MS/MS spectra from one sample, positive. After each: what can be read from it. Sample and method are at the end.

{"spectrum_id": 1, "pepmass": 73.0648, "MZ": [55.055,73.065,58.042,53.039,53.003,56.050], "y": [100,53,4,3,2,1], "assignment": ["C4H7+ (H2O lost)","precursor","","","",""]}
Assignment: C4H9O+; most likely C4H8O as [M+H]+. No structure assigned. Retention time: 257 s.
Chance of each structure for C4H8O [M+H]+: Butanone, CCC(C)=O, p=47%; 2-methylpropanal, CC(C)C=O, p=11%; other, p=42%

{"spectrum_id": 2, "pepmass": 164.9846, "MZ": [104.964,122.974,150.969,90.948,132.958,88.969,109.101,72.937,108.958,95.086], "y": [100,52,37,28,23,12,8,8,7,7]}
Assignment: Probably not a sample metabolite as such: iron adduct ion, FeC3H9O4+. Retention time: 241 s.

{"spectrum_id": 3, "pepmass": 74.0601, "MZ": [74.060,56.050,57.070,57.034], "y": [100,27,6,3], "assignment": ["precursor","C3H6N+ (H2O lost)","","C3H5O+ (NH3 lost)"]}
Assignment: C3H8NO+; most likely C3H7NO as [M+H]+. No structure assigned. Retention time: 243 s.
Chance of each structure for C3H7NO [M+H]+: Aminoacetone, CC(=O)CN, p=51%; other, p=49%

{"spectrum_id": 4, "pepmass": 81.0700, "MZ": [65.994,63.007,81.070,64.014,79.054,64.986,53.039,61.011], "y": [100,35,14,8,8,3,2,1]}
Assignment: The ion is C6H9+. May be an in-source fragment. Retention time: 240 s.

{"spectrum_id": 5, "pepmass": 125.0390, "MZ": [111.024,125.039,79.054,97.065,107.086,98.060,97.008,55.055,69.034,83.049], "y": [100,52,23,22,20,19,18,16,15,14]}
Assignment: Mass differences fit C2H4 to 97.008. Formula: undetermined. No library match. Retention time: 261 s.

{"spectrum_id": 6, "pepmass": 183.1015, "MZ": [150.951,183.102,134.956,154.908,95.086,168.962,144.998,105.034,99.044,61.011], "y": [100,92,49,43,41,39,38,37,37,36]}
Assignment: C10H15O3+; most likely C10H14O3 as [M+H]+. No structure assigned. Retention time: 265 s.

{"spectrum_id": 7, "pepmass": 79.0213, "MZ": [79.021,63.998,61.011,62.019,62.990], "y": [100,65,21,5,2], "assignment": ["precursor","","C2H5S+ (H2O lost)","",""]}
Assignment: Dimethyl sulfoxide, C[S+](C)[O-]; C2H6OS, [M+H]+. No standard was run. Retention time: 241 s.
Chance of each structure for C2H6OS [M+H]+: Dimethyl sulfoxide, C[S+](C)[O-], p=90%; other, p=10%

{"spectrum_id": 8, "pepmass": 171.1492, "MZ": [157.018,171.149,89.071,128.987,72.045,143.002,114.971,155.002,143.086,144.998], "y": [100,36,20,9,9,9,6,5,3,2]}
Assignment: Ion formula probably C9H19N2O+. Some main peaks are unassigned, so the spectrum may be mixed. Retention time: 260 s.

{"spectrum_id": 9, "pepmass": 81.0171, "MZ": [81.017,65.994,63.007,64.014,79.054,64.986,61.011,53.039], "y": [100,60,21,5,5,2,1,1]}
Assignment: Mass differences fit H2O to 63.007. Formula: undetermined. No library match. Retention time: 255 s.

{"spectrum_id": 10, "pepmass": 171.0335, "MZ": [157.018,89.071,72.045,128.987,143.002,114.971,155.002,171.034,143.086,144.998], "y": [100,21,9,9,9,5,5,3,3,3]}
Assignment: Probably not a sample metabolite as such: calcium adduct ion, CaC7H10NNa+. Retention time: 245 s.

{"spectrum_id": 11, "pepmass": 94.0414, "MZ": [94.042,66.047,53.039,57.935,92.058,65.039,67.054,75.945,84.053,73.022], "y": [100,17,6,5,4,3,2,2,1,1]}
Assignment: Mass differences fit CO to 66.047. Small ions: 65.039 C5H5+, 53.039 C4H5+. Formula: undetermined. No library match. Retention time: 258 s.

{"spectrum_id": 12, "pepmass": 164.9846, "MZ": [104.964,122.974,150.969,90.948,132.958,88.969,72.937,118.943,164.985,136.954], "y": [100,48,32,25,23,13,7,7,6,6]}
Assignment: Probably not a sample metabolite as such: iron adduct ion, FeC3H9O4+. Retention time: 262 s.

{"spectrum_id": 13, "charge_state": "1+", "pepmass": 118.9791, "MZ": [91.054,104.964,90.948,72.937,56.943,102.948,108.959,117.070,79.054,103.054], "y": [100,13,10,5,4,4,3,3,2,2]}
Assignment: Mass differences fit C2H4 to 90.948. Formula: undetermined. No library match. Retention time: 259 s.

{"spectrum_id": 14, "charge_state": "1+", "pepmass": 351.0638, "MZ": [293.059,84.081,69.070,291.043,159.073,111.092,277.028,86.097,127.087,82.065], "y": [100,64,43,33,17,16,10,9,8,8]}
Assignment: Mass differences fit C2H4O2 to 291.043. Small ions: 127.087 C6H11N2O+, 111.092 C6H11N2+, 86.097 C5H12N+, 84.081 C5H10N+, 82.065 C5H8N+, 69.070 C5H9+. Tentative formulas, best first: C18H12ClN4O2+ (score 0.12, explains 91%). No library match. Retention time: 247 s.

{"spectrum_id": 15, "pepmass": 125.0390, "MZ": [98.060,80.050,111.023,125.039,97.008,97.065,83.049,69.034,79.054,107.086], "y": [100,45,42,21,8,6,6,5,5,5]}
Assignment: Formula: undetermined. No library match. Retention time: 239 s.

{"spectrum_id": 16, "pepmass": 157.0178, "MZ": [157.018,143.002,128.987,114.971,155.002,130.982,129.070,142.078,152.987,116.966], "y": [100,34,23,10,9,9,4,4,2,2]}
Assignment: Mass differences fit C2H4 to 128.987, C3H6 to 114.971. Formula: undetermined. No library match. Retention time: 242 s.

{"spectrum_id": 17, "pepmass": 79.0213, "MZ": [79.021,63.998,61.011,62.019,62.990], "y": [100,62,21,5,2], "assignment": ["precursor","","C2H5S+ (H2O lost)","",""]}
Assignment: Dimethyl sulfoxide, C[S+](C)[O-]; C2H6OS, [M+H]+. No standard was run. Retention time: 262 s.
Chance of each structure for C2H6OS [M+H]+: Dimethyl sulfoxide, C[S+](C)[O-], p=90%; other, p=10%

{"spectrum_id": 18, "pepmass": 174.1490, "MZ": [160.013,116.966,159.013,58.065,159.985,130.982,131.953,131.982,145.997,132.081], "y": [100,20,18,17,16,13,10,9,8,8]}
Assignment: Ion formula probably C9H20NO2+. Some main peaks are unassigned, so the spectrum may be mixed. Retention time: 252 s.

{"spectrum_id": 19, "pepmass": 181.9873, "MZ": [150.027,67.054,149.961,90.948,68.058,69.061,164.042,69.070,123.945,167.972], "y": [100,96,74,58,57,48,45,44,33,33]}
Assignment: Reads as inorganic or metal-containing ion. A better scan would help confirm this. Retention time: 253 s.

{"spectrum_id": 20, "pepmass": 125.0709, "MZ": [98.060,80.050,111.023,125.071,97.065,79.054,97.008,83.049,55.054,69.034], "y": [100,43,41,29,9,9,8,8,7,7], "assignment": ["C5H8NO+ (HCN lost)","C5H6N+ (CH3NO lost)","","precursor","","","","C5H7O+ (CH2N2 lost)","C4H7+ (C2H2N2O lost)","C4H5O+ (C2H4N2 lost)"]}
Assignment: C6H9N2O+; most likely C6H8N2O as [M+H]+. No structure assigned. Retention time: 239 s.

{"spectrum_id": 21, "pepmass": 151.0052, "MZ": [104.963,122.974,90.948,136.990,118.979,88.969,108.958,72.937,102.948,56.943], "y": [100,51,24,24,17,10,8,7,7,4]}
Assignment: Reads as inorganic or metal-containing ion. Retention time: 249 s.

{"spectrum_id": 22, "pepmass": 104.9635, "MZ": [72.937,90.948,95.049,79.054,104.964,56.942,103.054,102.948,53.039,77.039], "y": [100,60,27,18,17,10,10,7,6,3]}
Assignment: Probably not a sample metabolite as such: iron adduct ion, FeCH5O2+. Retention time: 255 s.

{"spectrum_id": 23, "pepmass": 79.0213, "MZ": [79.021,63.998,61.011,62.019,62.990], "y": [100,65,23,6,2], "assignment": ["precursor","","C2H5S+ (H2O lost)","",""]}
Assignment: Dimethyl sulfoxide, C[S+](C)[O-]; C2H6OS, [M+H]+. No standard was run. Retention time: 251 s.
Chance of each structure for C2H6OS [M+H]+: Dimethyl sulfoxide, C[S+](C)[O-], p=90%; other, p=10%

{"spectrum_id": 24, "charge_state": "1+", "pepmass": 132.0768, "MZ": [72.045,115.050,132.076,112.056,89.071,117.946,91.036,92.050,114.092,85.045], "y": [100,26,11,10,8,3,3,2,2,2], "assignment": ["C3H6NO+ (CH4N2O lost)","C4H7N2O2+ (NH3 lost)","precursor","","C3H9N2O+ (HNCO lost)","","","","",""]}
Assignment: C4H10N3O2+; most likely C4H9N3O2 as [M+H]+. No structure assigned. Retention time: 249 s.
Chance of each structure for C4H9N3O2 [M+H]+: 3-carbamoyl-1,1-dimethylurea, CN(C)C(=O)NC(N)=O, p=18%; other, p=82%

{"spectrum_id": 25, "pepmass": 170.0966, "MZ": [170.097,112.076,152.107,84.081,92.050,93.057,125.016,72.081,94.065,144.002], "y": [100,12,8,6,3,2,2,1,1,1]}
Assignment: The ion is C12H12N+. Retention time: 242 s.

{"spectrum_id": 26, "pepmass": 102.0914, "MZ": [102.092,74.024,58.065,74.060,74.097,84.045,56.050,85.029,57.070,72.081], "y": [100,23,22,19,11,6,6,4,3,2], "assignment": ["precursor","","C3H8N+ (C2H4O lost)","C3H8NO+ (C2H4 lost)","C4H12N+ (CO lost)","","C3H6N+ (C2H6O lost)","","C4H9+ (CH3NO lost)","C4H10N+ (CH2O lost)"]}
Assignment: The ion is C5H12NO+. Retention time: 256 s.

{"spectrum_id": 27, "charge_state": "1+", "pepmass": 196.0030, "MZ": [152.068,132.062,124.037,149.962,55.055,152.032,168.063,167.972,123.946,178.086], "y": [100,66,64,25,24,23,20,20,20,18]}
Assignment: Probably not a sample metabolite as such: iron adduct ion, FeC4H12O5+. A better scan would help confirm this. Retention time: 241 s.

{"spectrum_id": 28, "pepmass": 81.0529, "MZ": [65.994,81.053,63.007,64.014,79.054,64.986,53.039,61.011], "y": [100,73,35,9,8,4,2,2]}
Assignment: Ion formula probably C5H6N+. What was isolated is the M+1 isotope of that ion. Retention time: 257 s.

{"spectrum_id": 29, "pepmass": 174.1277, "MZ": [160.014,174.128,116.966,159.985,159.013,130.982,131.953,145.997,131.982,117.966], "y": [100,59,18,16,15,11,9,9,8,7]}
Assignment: Ion formula probably C12H16N+. This ion alone may not settle the call. Some main peaks are unassigned, so the spectrum may be mixed. Retention time: 242 s.

{"spectrum_id": 30, "pepmass": 74.0601, "MZ": [74.060,56.050,57.070,57.034], "y": [100,32,8,4], "assignment": ["precursor","C3H6N+ (H2O lost)","","C3H5O+ (NH3 lost)"]}
Assignment: C3H8NO+; most likely C3H7NO as [M+H]+. No structure assigned. Retention time: 254 s.
Chance of each structure for C3H7NO [M+H]+: Aminoacetone, CC(=O)CN, p=28%; other, p=72%

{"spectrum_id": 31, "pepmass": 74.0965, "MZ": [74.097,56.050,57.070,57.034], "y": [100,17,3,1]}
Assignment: Ion formula probably C4H12N+. Retention time: 240 s.

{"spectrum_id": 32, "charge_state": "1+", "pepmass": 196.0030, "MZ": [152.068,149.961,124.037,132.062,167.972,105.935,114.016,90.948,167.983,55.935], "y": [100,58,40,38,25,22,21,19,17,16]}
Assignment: Probably not a sample metabolite as such: iron adduct ion, FeC4H12O5+. A better scan would help confirm this. Retention time: 263 s.

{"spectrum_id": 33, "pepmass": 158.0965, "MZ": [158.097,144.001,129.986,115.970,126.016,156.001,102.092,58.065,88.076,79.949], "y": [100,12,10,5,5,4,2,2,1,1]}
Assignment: Formula: undetermined. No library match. Retention time: 251 s.

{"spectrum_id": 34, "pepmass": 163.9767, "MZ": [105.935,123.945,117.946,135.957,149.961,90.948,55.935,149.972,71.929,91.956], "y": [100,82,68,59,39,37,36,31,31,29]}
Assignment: Reads as inorganic or metal-containing ion. Retention time: 262 s.

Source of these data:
MS platform: Q Exactive HF
Study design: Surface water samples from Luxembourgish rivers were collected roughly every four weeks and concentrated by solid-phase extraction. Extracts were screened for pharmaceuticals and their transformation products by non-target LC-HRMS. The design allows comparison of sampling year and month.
Setting: river, Luxembourg monitoring
Extract: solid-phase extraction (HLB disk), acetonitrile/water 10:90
Method: LC-HRMS Q Exactive HF, positive mode
Material: river surface water
Project: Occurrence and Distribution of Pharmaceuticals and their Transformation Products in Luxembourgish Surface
